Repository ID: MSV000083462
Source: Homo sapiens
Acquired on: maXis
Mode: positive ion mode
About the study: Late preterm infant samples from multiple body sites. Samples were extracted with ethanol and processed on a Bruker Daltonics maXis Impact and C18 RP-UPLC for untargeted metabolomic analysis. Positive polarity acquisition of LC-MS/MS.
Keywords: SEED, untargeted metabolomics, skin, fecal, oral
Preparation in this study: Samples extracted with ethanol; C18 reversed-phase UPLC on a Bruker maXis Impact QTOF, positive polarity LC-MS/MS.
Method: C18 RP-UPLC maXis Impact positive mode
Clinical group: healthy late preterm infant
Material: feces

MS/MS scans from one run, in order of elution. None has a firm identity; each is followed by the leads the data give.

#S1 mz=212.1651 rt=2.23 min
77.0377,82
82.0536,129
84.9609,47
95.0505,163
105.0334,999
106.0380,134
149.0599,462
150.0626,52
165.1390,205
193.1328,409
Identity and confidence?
Ion formula probably C12H22NO2+. The call may need more than this one scan. Much of the strong signal is not assigned to this ion.

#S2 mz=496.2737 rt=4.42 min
95.0871,124
107.0866,154 [C8H11+]
119.0871,162
126.0215,999 [C2H8NO3S+]
133.1008,164 [C10H13+]
145.1022,144 [C11H13+]
147.1154,168
149.0990,140 [C7H17OS+]
159.1170,170 [C12H15+]
161.1329,270 [C12H17+]
173.1332,122 [C13H17+]
175.1488,185 [C13H19+]
189.1658,124
199.1459,132
201.1634,203 [C15H21+]
208.0639,293 [C7H14NO4S+]
213.1626,172
215.1788,208 [C16H23+]
261.1099,917
262.1144,149
321.2563,152
337.2568,307 [C21H37OS+]
339.2671,336 [C24H35O+]
355.2637,144 [C24H35O2+]
371.2599,158 [C24H35O3+]
462.2692,305
464.2842,826
493.2751,189
What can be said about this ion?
Ion formula probably C26H42NO6S+. Likely class: Steroids and steroid derivatives. Confidence 0.88.

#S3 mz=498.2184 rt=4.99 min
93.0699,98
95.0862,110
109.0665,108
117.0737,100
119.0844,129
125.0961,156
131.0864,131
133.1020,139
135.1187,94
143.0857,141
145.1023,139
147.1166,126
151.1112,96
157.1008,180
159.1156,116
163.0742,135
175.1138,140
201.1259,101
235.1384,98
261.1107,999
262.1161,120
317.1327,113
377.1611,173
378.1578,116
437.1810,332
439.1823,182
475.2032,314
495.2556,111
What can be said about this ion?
Fragments with one fitting formula: 157.1008 C12H13+, 147.1166 C11H15+, 143.0857 C11H11+, 133.1020 C10H13+, 131.0864 C10H11+, 95.0862 C7H11+, 93.0699 C7H9+. Formula: undetermined. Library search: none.

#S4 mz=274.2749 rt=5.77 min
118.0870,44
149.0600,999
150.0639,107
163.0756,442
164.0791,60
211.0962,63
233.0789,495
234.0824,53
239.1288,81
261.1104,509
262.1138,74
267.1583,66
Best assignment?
Ion formula probably C16H36NO2+. Much of the strong signal is not assigned to this ion.

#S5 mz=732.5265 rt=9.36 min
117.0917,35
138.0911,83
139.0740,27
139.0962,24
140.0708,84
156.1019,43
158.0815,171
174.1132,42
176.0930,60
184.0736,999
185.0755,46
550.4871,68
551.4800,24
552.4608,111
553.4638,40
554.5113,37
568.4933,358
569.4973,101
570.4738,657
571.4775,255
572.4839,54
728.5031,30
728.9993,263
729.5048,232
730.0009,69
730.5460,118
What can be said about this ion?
Losses from the precursor: C6H10O5 to 570.4738, C6H12O6 to 552.4608. Fragments with one fitting formula: 158.0815 C7H12NO3+, 140.0708 C7H10NO2+. Formula: undetermined. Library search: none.

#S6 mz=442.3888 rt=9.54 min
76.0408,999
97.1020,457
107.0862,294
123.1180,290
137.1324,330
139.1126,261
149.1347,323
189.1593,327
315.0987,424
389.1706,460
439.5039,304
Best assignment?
Ion formula probably C26H52NO4+.

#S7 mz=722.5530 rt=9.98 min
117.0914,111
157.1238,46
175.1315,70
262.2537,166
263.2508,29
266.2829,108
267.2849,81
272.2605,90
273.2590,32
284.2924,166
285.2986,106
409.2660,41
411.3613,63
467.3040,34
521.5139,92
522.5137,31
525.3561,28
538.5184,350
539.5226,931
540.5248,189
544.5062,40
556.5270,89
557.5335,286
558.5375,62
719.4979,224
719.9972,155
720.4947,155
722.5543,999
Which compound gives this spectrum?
Ion formula C40H77NNaO8+; adduct and structure open. Another ion of the same compound would help confirm this.

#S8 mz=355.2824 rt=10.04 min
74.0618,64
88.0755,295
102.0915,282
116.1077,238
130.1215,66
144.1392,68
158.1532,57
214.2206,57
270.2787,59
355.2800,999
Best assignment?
Fragments with one fitting formula: 144.1392 C8H18NO+, 116.1077 C6H14NO+, 88.0755 C4H10NO+. Formula: undetermined. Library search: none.
